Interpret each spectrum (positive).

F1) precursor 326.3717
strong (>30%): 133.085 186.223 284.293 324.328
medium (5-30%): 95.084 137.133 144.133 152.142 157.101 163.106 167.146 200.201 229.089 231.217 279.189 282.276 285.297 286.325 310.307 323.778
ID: No confident formula. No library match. It comes off at 8.3 min.

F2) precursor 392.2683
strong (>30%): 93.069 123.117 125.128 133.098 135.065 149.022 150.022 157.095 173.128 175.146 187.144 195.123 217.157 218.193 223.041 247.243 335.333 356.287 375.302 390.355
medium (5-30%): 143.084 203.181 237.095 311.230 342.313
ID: Small ions: 143.084 C11H11+, 93.069 C7H9+. No confident formula. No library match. It comes off at 8.3 min.

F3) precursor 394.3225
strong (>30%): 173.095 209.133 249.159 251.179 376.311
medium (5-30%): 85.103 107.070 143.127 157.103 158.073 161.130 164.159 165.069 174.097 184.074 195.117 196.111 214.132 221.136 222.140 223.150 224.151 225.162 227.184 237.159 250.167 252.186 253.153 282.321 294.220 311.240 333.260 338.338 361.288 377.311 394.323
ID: Neutral losses: H2O to 376.311. Small ions: 143.127 C6H15N4+, 107.070 C4H11O3+. No confident formula. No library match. It comes off at 8.9 min.

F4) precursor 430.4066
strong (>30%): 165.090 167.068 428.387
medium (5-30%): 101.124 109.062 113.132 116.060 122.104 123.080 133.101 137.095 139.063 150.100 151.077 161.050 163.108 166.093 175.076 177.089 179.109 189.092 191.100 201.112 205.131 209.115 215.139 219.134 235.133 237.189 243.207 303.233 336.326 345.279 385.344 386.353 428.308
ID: Small ions: 133.101 C10H13+, 123.080 C8H11O+, 113.132 C8H17+. No confident formula. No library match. It comes off at 9.4 min.

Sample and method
Organism or sample type: Homo sapiens
Acquired on: maXis
Study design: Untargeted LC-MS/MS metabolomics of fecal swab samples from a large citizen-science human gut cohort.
Clinical group: unhealthy (not otherwise specified)
Material: feces
Extract: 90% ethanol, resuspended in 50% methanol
Title: AmericanGut3K dataset
Keywords: Fecal
Repository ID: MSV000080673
